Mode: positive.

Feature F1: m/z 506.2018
123.042: 11
139.036: 7
151.037: 13
186.116: 8
191.069: 38
198.114: 22
216.119: 14
219.066: 22 <C12H11O4+>
259.092: 8
288.120: 7
300.125: 16
303.085: 16 <C16H15O6+>
307.115: 8
318.131: 17 <C14H22O8+•>
335.095: 14 <C13H19O10+>
336.144: 57 <C17H22NO6+>
337.148: 15
354.152: 13
488.192: 100 <C25H30NO9+ (H2O lost)>
489.190: 20
490.194: 13
C25H32NO10+; most likely C25H31NO10 as [M+H]+. No structure assigned. tR 188 s.

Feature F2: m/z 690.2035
188.055: 11 <C7H10NO5+>
189.057: 3
323.092: 7 <C19H15O5+>
335.092: 2
341.101: 7 <C19H17O6+>
342.109: 3
353.103: 5
354.108: 3
420.107: 3
436.103: 26 <C23H18NO8+>
437.104: 6
450.119: 5 <C24H20NO8+>
464.132: 3
492.128: 6 <C26H22NO9+>
493.132: 3
510.139: 100 <C26H24NO10+>
511.144: 33
512.146: 6
528.151: 4
529.156: 3
Tentative composition C32H36NO16+. tR 189 s.

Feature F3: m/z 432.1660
123.044: 18 <C7H7O2+>
147.042: 10
153.055: 5 <C8H9O3+>
165.054: 100 <C9H9O3+>
166.057: 12
177.056: 3
191.067: 2
195.069: 3
207.065: 10 <C11H11O4+>
271.060: 4 <C15H11O5+>
299.092: 2
317.102: 53 <C17H17O6+>
318.106: 11
Tentative composition C22H26NO8+. tR 193 s.

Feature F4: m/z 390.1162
123.042: 6 <C5H8NaO2+>
135.043: 6 <C8H7O2+>
151.076: 3
153.055: 5 <C8H9O3+>
163.038: 13 <C9H7O3+>
179.071: 10 <C10H11O3+>
182.057: 9 <C10H9NNaO+>
185.043: 7 <C6H10NaO5+>
190.082: 3
191.072: 5
203.054: 7
206.056: 3
210.055: 4 <C13H8NO2+>
220.096: 10 <C12H14NO3+>
221.081: 28 <C12H13O4+>
222.086: 3
228.062: 100 <C11H11NNaO3+>
229.066: 12
238.107: 20 <C12H16NO4+>
239.112: 4
258.047: 3
286.040: 4
298.102: 5
304.047: 3
322.105: 3
323.092: 6
358.135: 3
390.116: 83 <C17H21NNaO8+ (precursor)>
C17H21NNaO8+; most likely C17H21NO8 as [M+Na]+. No structure assigned. A better scan would help confirm this. tR 194 s.

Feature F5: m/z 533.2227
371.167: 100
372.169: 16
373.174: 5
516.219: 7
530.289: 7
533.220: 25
Tentative composition C27H34NO10+. What was isolated is the M+1 isotope of that ion. tR 213 s.

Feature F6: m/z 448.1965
123.044: 18 <C7H7O2+>
124.048: 3
135.117: 3
147.045: 11
153.054: 5 <C8H9O3+>
165.054: 100 <C9H9O3+>
166.059: 13
177.062: 3
195.061: 4
207.062: 6
299.089: 3
317.103: 53 <C17H17O6+>
318.107: 14
Tentative composition C23H30NO8+. tR 216 s.

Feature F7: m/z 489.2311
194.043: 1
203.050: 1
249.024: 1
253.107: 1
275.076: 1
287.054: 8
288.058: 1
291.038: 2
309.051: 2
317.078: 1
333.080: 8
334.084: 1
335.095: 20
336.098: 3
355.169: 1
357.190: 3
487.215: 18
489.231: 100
C21H38NaO11+; most likely C21H38O11 as [M+Na]+. No structure assigned. tR 217 s.

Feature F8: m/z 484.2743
79.055: 8 <C6H7+>
81.071: 18 <C6H9+>
82.073: 6
85.029: 10 <C4H5O2+>
87.045: 6
95.085: 23 <C7H11+>
97.031: 7
107.086: 6 <C8H11+>
109.102: 6 <C8H13+>
115.037: 7
123.116: 12 <C9H15+>
127.039: 19 <C6H7O3+>
133.051: 39
135.118: 9
137.132: 100 <C10H17+>
138.138: 17
145.050: 23 <C6H9O4+>
151.106: 7
163.060: 7 <C6H11O5+>
194.046: 8
291.039: 25
309.054: 9
333.086: 16
335.096: 59
481.263: 19
482.269: 6
C21H42NO11+; most likely C21H38O11 as [M+NH4]+. No structure assigned. tR 217 s.

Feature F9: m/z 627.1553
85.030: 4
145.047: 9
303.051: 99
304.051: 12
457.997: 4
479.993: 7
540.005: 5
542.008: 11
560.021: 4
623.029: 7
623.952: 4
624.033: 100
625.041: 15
Composition C27H31O17+; not identified further. A better scan would help confirm this. Some main peaks are unassigned, so the spectrum may be mixed. tR 226 s.

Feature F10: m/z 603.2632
335.097: 3 <C13H19O10+>
465.122: 6
467.132: 6
471.221: 12
472.231: 3 <C23H36O10+•>
603.263: 100 <C26H44NaO14+ (precursor)>
C26H44NaO14+; most likely C26H44O14 as [M+Na]+. No structure assigned. tR 263 s.
Chance of each structure for C26H44O14 [M+Na]+: 8% CC(C)=CCCC(C)=CCOC1OC(COC2OCC(O)(CO)C2O)C(O)C(O)C1OC1OCC(O)C(O)C1O | 6% C=CC(C)(CCC=C(C)C)OC1OC(COC2OC(COC3OCC(O)C(O)C3O)C(O)C2O)C(O)C(O)C1O (in silico) | 86% other

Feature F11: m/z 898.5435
121.099: 2
188.090: 8
206.102: 4
220.036: 6 <C7H11NO5P+>
250.053: 2
261.221: 4 <C18H29O+>
268.057: 4
286.068: 3
304.079: 4
317.249: 2
335.253: 2
463.354: 22 <C25H52O5P+>
595.473: 100 <C39H63O4+>
596.476: 49
597.478: 11
814.501: 7 <C46H73NO9P+ (CH8O4 lost)>
815.510: 4
862.526: 2
880.535: 2
898.545: 5 <C47H81NO13P+ (precursor)>
Probably PI 38:7, C47H77O13P, as [M+NH4]+. tR 567 s.

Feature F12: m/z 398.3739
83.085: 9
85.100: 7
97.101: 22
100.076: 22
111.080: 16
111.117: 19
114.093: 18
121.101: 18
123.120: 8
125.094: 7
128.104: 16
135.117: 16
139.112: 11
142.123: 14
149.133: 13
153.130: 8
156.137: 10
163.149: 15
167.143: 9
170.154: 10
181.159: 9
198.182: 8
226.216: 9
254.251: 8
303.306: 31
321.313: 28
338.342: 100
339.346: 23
Fragments with one fitting formula: 170.154 C10H20NO+, 142.123 C8H16NO+, 135.117 C10H15+, 121.101 C9H13+, 111.117 C8H15+, 111.080 C7H11O+, 100.076 C5H10NO+, 97.101 C7H13+, 85.100 C6H13+, 83.085 C6H11+. Tentative formulas, best first: C23H48N3O2+ (score 0.25, explains 73%). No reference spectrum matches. tR 584 s.

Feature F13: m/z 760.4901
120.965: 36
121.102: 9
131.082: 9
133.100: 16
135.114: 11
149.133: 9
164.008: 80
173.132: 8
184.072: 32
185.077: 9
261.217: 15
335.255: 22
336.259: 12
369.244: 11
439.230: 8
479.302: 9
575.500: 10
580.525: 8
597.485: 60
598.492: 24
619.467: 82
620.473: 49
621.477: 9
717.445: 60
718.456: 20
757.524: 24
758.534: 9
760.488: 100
Composition C41H72NNaO8P+; not identified further. tR 608 s.

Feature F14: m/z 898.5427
188.091: 5 <C8H14NO4+>
206.101: 3
220.036: 6
263.236: 4 <C18H31O+>
268.057: 3
286.069: 2
290.038: 4
304.077: 3
308.049: 2
326.061: 14
599.503: 100 <C39H67O4+>
600.507: 35
601.507: 3
818.533: 5 <C44H78NNaO9P+ (CH4O4 lost)>
866.555: 3
898.539: 9 <C45H82NNaO13P+ (precursor)>
Tentative composition C45H82NNaO13P+. Another ion of the same compound would help confirm this. tR 612 s.

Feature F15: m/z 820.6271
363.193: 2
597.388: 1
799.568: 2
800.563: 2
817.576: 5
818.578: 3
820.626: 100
Tentative composition C46H87NNaO9+. Another ion of the same compound would help confirm this. tR 698 s.

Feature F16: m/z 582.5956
158.960: 3
281.295: 21 <C18H37N2+>
282.279: 100 <C18H36NO+>
283.282: 17
299.306: 57 <C18H39N2O+>
300.307: 11
537.534: 20 <C34H69N2O2+ (C2H7N lost)>
538.540: 10
539.542: 2
Likely N-[2-(hexadecanoylamino)ethyl]octadecanamide, CCCCCCCCCCCCCCCCCC(=O)NCCNC(=O)CCCCCCCCCCCCCCC or a close isomer (C36H72N2O2, [M+NH4]+). tR 717 s.
Chance of each structure for C36H72N2O2 [M+NH4]+: 72% N-[2-(hexadecanoylamino)ethyl]octadecanamide, CCCCCCCCCCCCCCCCCC(=O)NCCNC(=O)CCCCCCCCCCCCCCC | 28% other

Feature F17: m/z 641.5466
90.976: 2
327.226: 2
329.246: 100 <C22H33O2+>
330.248: 27
331.252: 2
639.530: 3
641.547: 57 <C37H73N2O6+ (precursor)>
Tentative composition C37H73N2O6+. Another ion of the same compound would help confirm this. tR 745 s.

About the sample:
Source given for the study: food metagenome
MS platform: maXis
Study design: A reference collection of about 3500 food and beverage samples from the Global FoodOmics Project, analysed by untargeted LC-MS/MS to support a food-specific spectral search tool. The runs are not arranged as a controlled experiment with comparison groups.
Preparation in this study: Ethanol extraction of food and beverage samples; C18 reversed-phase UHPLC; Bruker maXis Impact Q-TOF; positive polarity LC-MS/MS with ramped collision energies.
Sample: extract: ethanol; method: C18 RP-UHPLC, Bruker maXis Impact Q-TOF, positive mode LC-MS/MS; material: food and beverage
Dataset: Global Foodomics dataset 3500
Keywords: food
Accession: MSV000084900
